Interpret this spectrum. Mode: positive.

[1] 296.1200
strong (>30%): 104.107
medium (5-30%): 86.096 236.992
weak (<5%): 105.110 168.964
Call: Low-mass fragments fit 104.107 C5H14NO+, 86.096 C5H12N+. Formula: undetermined. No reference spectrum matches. It comes off at 0.2 min.

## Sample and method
Organism: Mus musculus
Mass spectrometer: Q Exactive
Run details: method: C18 reverse phase, positive ESI, Q Exactive; sex: female; material: uterus; extract: methanol-water (1:1)
Study: ABX 3D Mouse Plates 17-21
